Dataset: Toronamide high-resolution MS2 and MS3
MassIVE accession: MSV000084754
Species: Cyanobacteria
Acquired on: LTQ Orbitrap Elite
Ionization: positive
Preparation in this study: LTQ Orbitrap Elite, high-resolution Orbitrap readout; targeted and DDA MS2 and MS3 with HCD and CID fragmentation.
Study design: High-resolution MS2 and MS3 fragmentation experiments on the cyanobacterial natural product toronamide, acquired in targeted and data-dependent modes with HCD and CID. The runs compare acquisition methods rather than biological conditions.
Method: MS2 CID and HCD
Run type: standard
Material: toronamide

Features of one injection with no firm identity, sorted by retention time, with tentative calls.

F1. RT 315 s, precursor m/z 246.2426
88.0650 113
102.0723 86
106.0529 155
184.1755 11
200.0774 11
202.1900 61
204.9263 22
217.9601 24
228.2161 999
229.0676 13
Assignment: Best ion formula, uncertain: C14H32NO2+. Some main peaks are unassigned, so the spectrum may be mixed.

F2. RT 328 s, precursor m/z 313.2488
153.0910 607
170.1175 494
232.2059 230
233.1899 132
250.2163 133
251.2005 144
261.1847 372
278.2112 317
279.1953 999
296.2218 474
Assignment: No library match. Candidate ion formulas, none certain: C17H33N2O3+ 0.93. Top candidate: [M+H]+ of C17H32N2O3. Under C17H33N2O3+: fragment formulas: 296.2218 C17H30NO3+, 278.2112 C17H28NO2+, 251.2005 C16H27O2+, 250.2163 C16H28NO+, 233.1899 C16H25O+, 232.2059 C16H26N+, 170.1175 C9H16NO2+, 153.0910 C9H13O2+. Precursor loses NH3 to 296.2218, H2O + NH3 to 278.2112.

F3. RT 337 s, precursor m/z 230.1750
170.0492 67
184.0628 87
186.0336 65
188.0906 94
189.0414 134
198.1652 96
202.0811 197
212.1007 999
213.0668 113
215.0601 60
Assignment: Best ion formula, uncertain: C12H24NO3+. Some main peaks are unassigned, so the spectrum may be mixed.

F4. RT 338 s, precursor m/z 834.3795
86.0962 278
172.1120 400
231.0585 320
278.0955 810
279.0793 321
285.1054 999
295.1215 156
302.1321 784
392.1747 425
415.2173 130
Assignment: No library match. No confident formula. By mass alone: 172.1120 C12H14N+, 86.0962 C5H12N+.

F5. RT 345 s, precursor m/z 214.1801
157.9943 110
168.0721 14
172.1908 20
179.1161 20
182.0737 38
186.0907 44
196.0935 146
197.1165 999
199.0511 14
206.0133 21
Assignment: Best ion formula, uncertain: C12H24NO2+. Some main peaks are unassigned, so the spectrum may be mixed.

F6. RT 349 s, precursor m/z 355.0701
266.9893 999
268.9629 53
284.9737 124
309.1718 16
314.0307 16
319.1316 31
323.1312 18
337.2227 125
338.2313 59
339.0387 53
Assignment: Likely siloxane background ion. This scan alone may not settle the call. Estimated probability 0.93.

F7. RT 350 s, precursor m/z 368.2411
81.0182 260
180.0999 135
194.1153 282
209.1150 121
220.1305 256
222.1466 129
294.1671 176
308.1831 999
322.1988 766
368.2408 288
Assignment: Best ion formula, uncertain: C18H35NNaO5+. Another ion of the same compound would help confirm this. Estimated probability 0.58.
Annotated peaks: 81.0182 = CH5O4+; 180.0999 = C8H15NNaO2+; 194.1153 = C9H17NNaO2+; 209.1150 = C10H18NaO3+; 220.1305 = C11H19NNaO2+; 222.1466 = C11H21NNaO2+; 294.1671 = C14H25NNaO4+ (C4H10O lost); 308.1831 = C15H27NNaO4+ (C3H8O lost); 322.1988 = C16H29NNaO4+ (C2H6O lost); 368.2408 = precursor

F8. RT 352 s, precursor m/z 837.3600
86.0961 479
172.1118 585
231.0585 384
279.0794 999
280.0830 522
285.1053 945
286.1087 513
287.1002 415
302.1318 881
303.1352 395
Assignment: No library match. No confident formula. By mass alone: 172.1118 C12H14N+, 86.0961 C5H12N+.

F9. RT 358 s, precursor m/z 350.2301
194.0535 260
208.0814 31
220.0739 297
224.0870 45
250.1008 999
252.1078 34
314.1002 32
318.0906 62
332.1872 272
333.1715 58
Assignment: Best ion formula, uncertain: C18H33NNaO4+. This scan alone may not settle the call. Some main peaks are unassigned, so the spectrum may be mixed.

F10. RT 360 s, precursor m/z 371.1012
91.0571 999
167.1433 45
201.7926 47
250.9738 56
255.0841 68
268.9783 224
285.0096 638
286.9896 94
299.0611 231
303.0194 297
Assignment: Likely siloxane background ion. Estimated probability 0.95.

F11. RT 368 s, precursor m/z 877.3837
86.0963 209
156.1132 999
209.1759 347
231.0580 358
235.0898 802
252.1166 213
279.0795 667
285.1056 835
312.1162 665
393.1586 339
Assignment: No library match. No confident formula. By mass alone: 156.1132 C7H14N3O+, 86.0963 C5H12N+.

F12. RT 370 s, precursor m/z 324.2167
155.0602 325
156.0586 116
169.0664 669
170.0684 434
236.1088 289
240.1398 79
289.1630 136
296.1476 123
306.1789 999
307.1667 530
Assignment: Ion formula C18H30NO4+; adduct and structure open. This scan alone may not settle the call. Some main peaks are unassigned, so the spectrum may be mixed.

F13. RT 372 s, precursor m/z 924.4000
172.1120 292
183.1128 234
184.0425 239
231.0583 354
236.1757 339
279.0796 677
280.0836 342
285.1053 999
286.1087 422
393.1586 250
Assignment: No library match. No confident formula. By mass alone: 172.1120 C12H14N+.

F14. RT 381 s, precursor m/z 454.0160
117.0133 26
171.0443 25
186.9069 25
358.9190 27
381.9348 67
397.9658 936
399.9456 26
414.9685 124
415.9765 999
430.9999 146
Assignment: Likely inorganic or metal-containing ion. Estimated probability 0.65.

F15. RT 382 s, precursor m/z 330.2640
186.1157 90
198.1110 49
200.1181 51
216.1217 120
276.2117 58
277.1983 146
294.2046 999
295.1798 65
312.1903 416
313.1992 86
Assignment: Best ion formula, uncertain: C18H36NO4+. Some main peaks are unassigned, so the spectrum may be mixed.

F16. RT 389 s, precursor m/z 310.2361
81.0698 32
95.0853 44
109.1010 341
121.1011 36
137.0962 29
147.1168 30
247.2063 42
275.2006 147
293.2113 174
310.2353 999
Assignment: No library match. No confident formula. By mass alone: 147.1168 C11H15+, 137.0962 C9H13O+, 121.1011 C9H13+, 109.1010 C8H13+, 95.0853 C7H11+, 81.0698 C6H9+.

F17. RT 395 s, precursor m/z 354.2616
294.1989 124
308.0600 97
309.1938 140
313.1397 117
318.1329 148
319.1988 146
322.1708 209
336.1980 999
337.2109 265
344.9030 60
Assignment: Ion formula C18H37NNaO4+; adduct and structure open. Another ion of the same compound would help confirm this. Some main peaks are unassigned, so the spectrum may be mixed.

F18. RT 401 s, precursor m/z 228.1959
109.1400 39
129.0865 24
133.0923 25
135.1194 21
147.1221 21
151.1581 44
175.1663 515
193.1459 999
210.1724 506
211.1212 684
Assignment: Ion formula C13H26NO2+; adduct and structure open. Some main peaks are unassigned, so the spectrum may be mixed.

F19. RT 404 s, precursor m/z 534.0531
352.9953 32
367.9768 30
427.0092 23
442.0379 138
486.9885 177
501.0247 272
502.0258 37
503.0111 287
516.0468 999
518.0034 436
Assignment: Likely inorganic or metal-containing ion. This scan alone may not settle the call. Estimated probability 0.78.

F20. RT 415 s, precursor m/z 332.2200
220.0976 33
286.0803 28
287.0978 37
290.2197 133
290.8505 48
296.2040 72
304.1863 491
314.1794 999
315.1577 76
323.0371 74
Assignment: Ion formula C18H31NNaO3+; adduct and structure open. Another ion of the same compound would help confirm this. Some main peaks are unassigned, so the spectrum may be mixed.

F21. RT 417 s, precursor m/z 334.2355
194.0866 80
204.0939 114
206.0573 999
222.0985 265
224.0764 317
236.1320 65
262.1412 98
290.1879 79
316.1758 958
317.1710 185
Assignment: Ion formula C18H33NNaO3+; adduct and structure open. Another ion of the same compound would help confirm this. Some main peaks are unassigned, so the spectrum may be mixed.

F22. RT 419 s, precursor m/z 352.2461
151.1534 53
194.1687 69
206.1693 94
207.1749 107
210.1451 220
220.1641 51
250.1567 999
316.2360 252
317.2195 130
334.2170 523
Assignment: Ion formula C18H35NNaO4+; adduct and structure open. This scan alone may not settle the call.

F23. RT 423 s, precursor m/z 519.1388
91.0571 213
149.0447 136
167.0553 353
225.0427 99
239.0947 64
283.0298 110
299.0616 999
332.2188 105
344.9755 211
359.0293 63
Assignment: Likely siloxane background ion. Estimated probability 0.95.

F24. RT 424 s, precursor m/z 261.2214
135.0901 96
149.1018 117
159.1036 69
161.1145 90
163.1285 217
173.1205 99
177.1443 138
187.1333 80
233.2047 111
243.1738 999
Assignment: Ion formula C18H29O+; adduct and structure open. This scan alone may not settle the call. Some main peaks are unassigned, so the spectrum may be mixed.

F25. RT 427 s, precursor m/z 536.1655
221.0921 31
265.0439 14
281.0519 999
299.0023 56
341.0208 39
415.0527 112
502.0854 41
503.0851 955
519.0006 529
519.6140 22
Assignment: Likely siloxane background ion. This scan alone may not settle the call. Estimated probability 0.93.

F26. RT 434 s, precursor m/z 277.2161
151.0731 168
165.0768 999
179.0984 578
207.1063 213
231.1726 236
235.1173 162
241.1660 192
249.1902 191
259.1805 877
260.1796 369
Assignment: Ion formula C18H29O2+; adduct and structure open. This scan alone may not settle the call. Some main peaks are unassigned, so the spectrum may be mixed.

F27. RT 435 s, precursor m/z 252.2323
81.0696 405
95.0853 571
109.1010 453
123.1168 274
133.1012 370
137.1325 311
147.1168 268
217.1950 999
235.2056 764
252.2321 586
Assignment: C16H30NO+; most likely C16H29NO as [M+H]+. No structure assigned. Likely class: Fatty Acyls. Estimated probability 0.83.
Annotated peaks: 81.0696 = C6H9+; 95.0853 = C7H11+; 109.1010 = C8H13+; 123.1168 = C9H15+; 133.1012 = C10H13+; 137.1325 = C10H17+; 217.1950 = C16H25+ (H2O + NH3 lost); 235.2056 = C16H27O+ (NH3 lost); 252.2321 = precursor

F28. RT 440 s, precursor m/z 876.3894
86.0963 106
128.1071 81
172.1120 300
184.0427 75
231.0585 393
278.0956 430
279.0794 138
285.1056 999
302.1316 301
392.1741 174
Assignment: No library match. No confident formula. By mass alone: 172.1120 C12H14N+, 128.1071 C7H14NO+, 86.0963 C5H12N+.

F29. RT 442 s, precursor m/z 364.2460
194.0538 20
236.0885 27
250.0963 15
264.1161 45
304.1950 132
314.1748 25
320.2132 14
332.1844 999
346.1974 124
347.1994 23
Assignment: Best ion formula, uncertain: C19H35NNaO4+. This scan alone may not settle the call. Some main peaks are unassigned, so the spectrum may be mixed.

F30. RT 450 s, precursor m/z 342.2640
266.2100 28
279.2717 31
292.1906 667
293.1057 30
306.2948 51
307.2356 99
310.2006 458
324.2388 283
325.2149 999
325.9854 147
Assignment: Ion formula C19H36NO4+; adduct and structure open. This scan alone may not settle the call. Some main peaks are unassigned, so the spectrum may be mixed.

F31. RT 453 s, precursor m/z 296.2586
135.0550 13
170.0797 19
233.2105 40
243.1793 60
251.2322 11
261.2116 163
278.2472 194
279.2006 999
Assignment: Ion formula C18H34NO2+; adduct and structure open. This scan alone may not settle the call. Some main peaks are unassigned, so the spectrum may be mixed.

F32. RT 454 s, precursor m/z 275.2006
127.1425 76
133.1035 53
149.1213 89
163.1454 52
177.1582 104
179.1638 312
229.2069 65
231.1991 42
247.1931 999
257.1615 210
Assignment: Ion formula C18H27O2+; adduct and structure open. This scan alone may not settle the call. Some main peaks are unassigned, so the spectrum may be mixed.

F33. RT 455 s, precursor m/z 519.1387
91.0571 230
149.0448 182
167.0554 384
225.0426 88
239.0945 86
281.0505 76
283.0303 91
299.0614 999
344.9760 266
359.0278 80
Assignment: Likely siloxane background ion. Estimated probability 0.95.

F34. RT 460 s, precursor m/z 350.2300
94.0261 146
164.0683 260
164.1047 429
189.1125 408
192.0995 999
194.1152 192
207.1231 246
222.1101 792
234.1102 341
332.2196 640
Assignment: C18H33NNaO4+; most likely C18H33NO4 as [M+Na]+. No structure assigned. This scan alone may not settle the call. Estimated probability 0.75.
Annotated peaks: 94.0261 = C3H5NNaO+; 164.0683 = C7H11NNaO2+; 164.1047 = C8H15NNaO+; 189.1125 = C9H17O4+; 192.0995 = C9H15NNaO2+; 194.1152 = C9H17NNaO2+; 222.1101 = C10H17NNaO3+; 234.1102 = C11H17NNaO3+; 332.2196 = C18H31NNaO3+ (H2O lost)
